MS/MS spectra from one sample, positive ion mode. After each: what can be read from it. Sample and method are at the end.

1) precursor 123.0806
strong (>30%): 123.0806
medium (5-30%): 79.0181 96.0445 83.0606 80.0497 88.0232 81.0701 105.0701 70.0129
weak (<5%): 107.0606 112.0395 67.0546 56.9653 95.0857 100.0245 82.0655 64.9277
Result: Likely formula C8H10O ([M+H]+, ion C8H11O+). Retention 4.3 min.

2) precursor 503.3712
strong (>30%): 503.3709 [precursor]
medium (5-30%): 81.0702 [C6H9+] 95.0857 [C7H11+] 121.1014 [C9H13+] 149.0966 [C10H13O+] 109.1015 [C8H13+] 91.8924 99.0807 [C6H11O+] 133.1018 [C10H13+] 165.0911 [C10H13O2+] 415.2807 135.1172 [C10H15+] 99.0443 [C5H7O2+] 147.1173 [C11H15+]
weak (<5%): 161.1328 [C12H17+] 123.0808 [C8H11O+] 119.0861 [C9H11+] 83.0858 [C6H11+] 55.9298 83.0492 [C5H7O+] 145.1018 [C11H13+] 93.0700 [C7H9+] 182.9639 89.0598 149.1329 [C11H17+] 261.1859 [C17H25O2+] 189.1287 419.0841
Result: Likely formula C29H52O5 ([M+Na]+, ion C29H52NaO5+). This ion alone may not settle the call. Estimated probability 0.76. Retention 4.4 min.

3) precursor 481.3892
strong (>30%): 189.1277 [C13H17O+] 149.0963 [C10H13O+]
medium (5-30%): 203.1434 [C14H19O+] 175.1120 [C12H15O+] 190.1312 109.1014 [C8H13+] 81.0701 [C6H9+] 95.0855 [C7H11+] 150.0996 137.1328 [C10H17+] 409.3457 [C29H45O+ loss of H8O4] 123.1171 [C9H15+]
weak (<5%): 204.1469 69.0702 [C5H9+] 107.0857 [C8H11+]
Result: Likely formula C29H52O5 ([M+H]+, ion C29H53O5+). Estimated probability 0.78. Retention 4.4 min.

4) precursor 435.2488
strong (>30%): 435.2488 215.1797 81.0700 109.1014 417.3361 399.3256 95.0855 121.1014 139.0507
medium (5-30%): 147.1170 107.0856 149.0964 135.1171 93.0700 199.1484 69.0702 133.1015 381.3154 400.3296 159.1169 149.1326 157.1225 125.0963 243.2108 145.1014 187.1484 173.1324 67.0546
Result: By mass alone: 173.1324 C13H17+, 159.1169 C12H15+, 157.1225 C9H17O2+, 149.1326 C11H17+, 149.0964 C10H13O+, 147.1170 C11H15+, 145.1014 C11H13+, 139.0507 C6H7N2O2+, 135.1171 C10H15+, 133.1015 C10H13+, 125.0963 C8H13O+, 121.1014 C9H13+, 109.1014 C8H13+, 107.0856 C8H11+, 95.0855 C7H11+, 93.0700 C7H9+, 81.0700 C6H9+, 69.0702 C5H9+, 67.0546 C5H7+. Formula candidates: C23H35N2O6+ 0.28. Retention 4.4 min.

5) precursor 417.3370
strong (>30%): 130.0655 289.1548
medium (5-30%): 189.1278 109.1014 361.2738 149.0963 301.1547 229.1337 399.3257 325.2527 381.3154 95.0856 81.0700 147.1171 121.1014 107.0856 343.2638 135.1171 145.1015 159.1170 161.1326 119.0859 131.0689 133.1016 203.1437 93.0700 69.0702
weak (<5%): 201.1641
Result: Tentative composition C27H45O3+. Much of the strong signal is not assigned to this ion. Retention 4.5 min.

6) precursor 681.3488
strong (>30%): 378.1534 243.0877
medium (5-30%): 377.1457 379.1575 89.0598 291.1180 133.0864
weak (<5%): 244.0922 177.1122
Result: By mass alone: 133.0864 C6H13O3+, 89.0598 C4H9O2+. Retention 4.5 min.

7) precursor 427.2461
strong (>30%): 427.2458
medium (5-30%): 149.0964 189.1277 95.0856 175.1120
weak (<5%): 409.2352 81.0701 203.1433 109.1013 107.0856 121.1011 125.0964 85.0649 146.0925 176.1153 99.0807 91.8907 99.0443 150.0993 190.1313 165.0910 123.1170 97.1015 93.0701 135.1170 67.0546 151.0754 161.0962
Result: Precursor loses H2O to 409.2352. By mass alone: 149.0964 C10H13O+, 146.0925 C5H12N3O2+, 135.1170 C10H15+, 125.0964 C8H13O+, 123.1170 C9H15+, 121.1011 C9H13+, 109.1013 C8H13+, 107.0856 C8H11+, 99.0807 C6H11O+, 99.0443 C5H7O2+, 97.1015 C7H13+, 95.0856 C7H11+, 93.0701 C7H9+, 85.0649 C5H9O+, 81.0701 C6H9+, 67.0546 C5H7+. Formula candidates: C22H31N6O3+ 0.34. Retention 4.6 min.

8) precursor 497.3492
strong (>30%): 89.0598 81.0701 [C6H9+] 133.0863 95.0856 [C7H11+] 109.1013 [C8H13+] 189.1276 [C13H17O+] 69.0703 [C5H9+] 149.0960 [C10H13O+] 175.1121 [C12H15O+] 123.1171 [C9H15+]
medium (5-30%): 283.1755 [C12H27O7+] 99.0805 [C6H11O+] 83.0857 [C6H11+] 107.0857 [C8H11+] 93.0700 [C7H9+] 145.1014 [C11H13+] 135.0807 [C9H11O+] 97.1013 [C7H13+] 165.0912 [C10H13O2+] 85.0650 [C5H9O+] 119.0859 [C9H11+] 57.0704 [C4H9+] 55.0547 [C4H7+] 67.0546 [C5H7+] 149.1327 [C11H17+] 121.1015 [C9H13+] 147.1169 [C11H15+] 135.1170 [C10H15+]
Result: Tentative composition C28H49O7+. This ion alone may not settle the call. Estimated probability 0.59. Retention 4.6 min.

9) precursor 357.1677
strong (>30%): 357.1672 [precursor]
medium (5-30%): 81.0701 [C6H9+] 135.1171 [C10H15+] 147.1171 [C11H15+] 109.1013 [C8H13+] 95.0856 [C7H11+] 121.1014 [C9H13+] 149.1327 [C11H17+] 161.1326 [C12H17+] 107.0857 [C8H11+] 119.0858 [C9H11+] 93.0699 [C7H9+] 133.1014 [C10H13+] 247.1699 [C16H23O2+] 149.0964 [C10H13O+] 83.0856 [C6H11+] 163.1484 [C12H19+] 261.1848 [C17H25O2+ loss of C2HNaO3] 90.9767 165.1274 [C11H17O+] 123.1172 [C9H15+] 145.1015 [C11H13+] 175.1487 [C13H19+] 123.0807 [C8H11O+]
weak (<5%): 220.9348 67.0546 [C5H7+] 277.2166 209.1539 [C13H21O2+]
Result: Tentative composition C19H26NaO5+. This ion alone may not settle the call. Estimated probability 0.85. Retention 4.6 min.

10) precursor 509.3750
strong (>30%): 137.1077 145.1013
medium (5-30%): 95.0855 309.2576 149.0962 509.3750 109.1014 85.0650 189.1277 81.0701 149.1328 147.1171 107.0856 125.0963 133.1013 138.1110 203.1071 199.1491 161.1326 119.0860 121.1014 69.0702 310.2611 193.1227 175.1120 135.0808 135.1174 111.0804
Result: By mass alone: 161.1326 C12H17+, 149.1328 C11H17+, 149.0962 C10H13O+, 147.1171 C11H15+, 145.1013 C11H13+, 137.1077 C8H13N2+, 135.1174 C10H15+, 135.0808 C9H11O+, 133.1013 C10H13+, 125.0963 C8H13O+, 121.1014 C9H13+, 119.0860 C9H11+, 111.0804 C7H11O+, 109.1014 C8H13+, 107.0856 C8H11+, 95.0855 C7H11+, 85.0650 C5H9O+, 81.0701 C6H9+, 69.0702 C5H9+. Formula candidates: C32H49N2O3+ 0.32. Retention 4.6 min.

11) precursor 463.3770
strong (>30%): 149.0963 [C10H13O+] 189.1277 [C13H17O+]
medium (5-30%): 175.1120 [C12H15O+] 150.0995 203.1436 [C14H19O+] 190.1312 81.0700 [C6H9+] 95.0856 [C7H11+] 109.1012 [C8H13+] 74.0967
weak (<5%): 137.1328 [C10H17+] 121.1014 [C9H13+]
Result: Likely formula C29H50O4 ([M+H]+, ion C29H51O4+). Estimated probability 0.86. Retention 4.7 min.

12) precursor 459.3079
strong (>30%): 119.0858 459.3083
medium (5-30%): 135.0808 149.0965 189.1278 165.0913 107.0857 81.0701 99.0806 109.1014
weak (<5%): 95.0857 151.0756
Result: By mass alone: 149.0965 C10H13O+, 135.0808 C9H11O+, 119.0858 C9H11+, 109.1014 C8H13+, 107.0857 C8H11+, 99.0806 C6H11O+, 81.0701 C6H9+. Formula candidates: C26H44NaO5+ 0.39; C23H43N2O7+ 0.22. Retention 4.8 min.

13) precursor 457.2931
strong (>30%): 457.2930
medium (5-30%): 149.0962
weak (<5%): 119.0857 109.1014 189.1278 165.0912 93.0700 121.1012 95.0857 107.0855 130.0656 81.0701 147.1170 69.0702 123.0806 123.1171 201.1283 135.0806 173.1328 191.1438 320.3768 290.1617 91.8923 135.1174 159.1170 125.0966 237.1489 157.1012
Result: By mass alone: 173.1328 C13H17+, 159.1170 C12H15+, 157.1012 C12H13+, 149.0962 C10H13O+, 147.1170 C11H15+, 135.1174 C10H15+, 135.0806 C9H11O+, 130.0656 C9H8N+, 125.0966 C8H13O+, 123.1171 C9H15+, 123.0806 C8H11O+, 121.1012 C9H13+, 119.0857 C9H11+, 109.1014 C8H13+, 107.0855 C8H11+, 95.0857 C7H11+, 93.0700 C7H9+, 81.0701 C6H9+, 69.0702 C5H9+. Commonly read as 130.0656 (indole methylene), though other structures fit. Retention 4.9 min.

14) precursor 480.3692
strong (>30%): 149.0963 [C10H13O+] 189.1278 [C13H17O+]
medium (5-30%): 81.0701 [C6H9+] 95.0856 [C7H11+] 109.1015 [C8H13+] 361.2741 [C23H37O3+] 175.1116 [C12H15O+] 165.0913 [C10H13O2+] 121.1014 [C9H13+] 435.2490 150.0996 399.2894 [C26H39O3+ loss of C2H11NO2] 107.0854 [C8H11+] 400.2932 93.0698 [C7H9+] 69.0703 [C5H9+] 203.1435 [C14H19O+] 409.3473 409.2546 55.0548 [C4H7+] 135.1171 [C10H15+] 201.1279 [C14H17O+] 67.0546 [C5H7+] 85.0649 [C5H9O+] 417.2984 149.1325 [C11H17+] 205.1222 [C13H17O2+] 123.1169 [C9H15+]
Result: Tentative composition C28H50NO5+. Estimated probability 0.84. Retention 4.9 min.

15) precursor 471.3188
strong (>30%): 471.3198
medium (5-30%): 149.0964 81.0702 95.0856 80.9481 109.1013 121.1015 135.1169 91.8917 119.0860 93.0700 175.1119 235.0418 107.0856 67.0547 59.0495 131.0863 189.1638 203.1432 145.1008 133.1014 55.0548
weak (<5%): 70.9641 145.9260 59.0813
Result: By mass alone: 149.0964 C10H13O+, 145.1008 C11H13+, 135.1169 C10H15+, 133.1014 C10H13+, 131.0863 C10H11+, 121.1015 C9H13+, 119.0860 C9H11+, 109.1013 C8H13+, 107.0856 C8H11+, 95.0856 C7H11+, 93.0700 C7H9+, 81.0702 C6H9+, 67.0547 C5H7+, 59.0495 C3H7O+, 55.0548 C4H7+. Retention 4.9 min.

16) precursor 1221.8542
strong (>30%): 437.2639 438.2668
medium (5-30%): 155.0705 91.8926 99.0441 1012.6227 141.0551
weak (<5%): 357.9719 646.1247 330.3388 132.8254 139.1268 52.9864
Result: By mass alone: 155.0705 C8H11O3+, 141.0551 C7H9O3+, 99.0441 C5H7O2+. Retention 5.0 min.

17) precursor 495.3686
strong (>30%): 179.0706 [C10H11O3+] 165.0912 [C10H13O2+] 361.2326
medium (5-30%): 149.0962 [C10H13O+] 81.0701 [C6H9+] 95.0856 [C7H11+] 109.1014 [C8H13+] 137.1327 [C10H17+] 83.0857 [C6H11+] 123.1171 [C9H15+] 69.0702 [C5H9+] 189.1277 [C13H17O+] 205.1229 [C13H17O2+] 203.1069 [C13H15O2+] 93.0700 [C7H9+] 178.0993 166.0945 151.0756 [C9H11O2+] 121.1013 [C9H13+] 180.0732 111.1169 [C8H15+] 229.1224 [C15H17O2+] 57.0704 [C4H9+] 89.0597 145.1015 [C11H13+]
weak (<5%): 119.0856 [C9H11+] 97.1013 [C7H13+] 135.1172 [C10H15+]
Result: Likely formula C29H50O6 ([M+H]+, ion C29H51O6+). Estimated probability 0.76. Retention 5.1 min.

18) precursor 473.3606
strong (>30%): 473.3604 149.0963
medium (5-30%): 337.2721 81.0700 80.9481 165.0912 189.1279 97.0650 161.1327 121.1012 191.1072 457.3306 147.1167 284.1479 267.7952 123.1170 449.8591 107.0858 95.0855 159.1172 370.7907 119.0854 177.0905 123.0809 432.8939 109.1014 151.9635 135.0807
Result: By mass alone: 161.1327 C12H17+, 159.1172 C12H15+, 149.0963 C10H13O+, 147.1167 C11H15+, 135.0807 C9H11O+, 123.1170 C9H15+, 123.0809 C8H11O+, 121.1012 C9H13+, 119.0854 C9H11+, 109.1014 C8H13+, 107.0858 C8H11+, 97.0650 C6H9O+, 95.0855 C7H11+, 81.0700 C6H9+. Formula candidates: C28H50NaO4+ 0.11. Retention 5.2 min.

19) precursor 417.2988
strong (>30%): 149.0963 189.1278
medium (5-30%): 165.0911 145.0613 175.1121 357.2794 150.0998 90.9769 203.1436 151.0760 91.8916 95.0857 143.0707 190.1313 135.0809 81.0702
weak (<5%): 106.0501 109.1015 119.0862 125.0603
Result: By mass alone: 151.0760 C9H11O2+, 149.0963 C10H13O+, 145.0613 C5H9N2O3+, 143.0707 C7H11O3+, 135.0809 C9H11O+, 95.0857 C7H11+, 81.0702 C6H9+. Formula candidates: C26H41O4+ 0.19. Retention 5.2 min.

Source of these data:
Organism: Homo sapiens
Acquired on: Q Exactive
Study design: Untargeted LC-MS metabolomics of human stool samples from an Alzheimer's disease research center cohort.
Material: stool
Data set: U19 Stanford ADRC Samples
Tags: metabolomics, stool samples
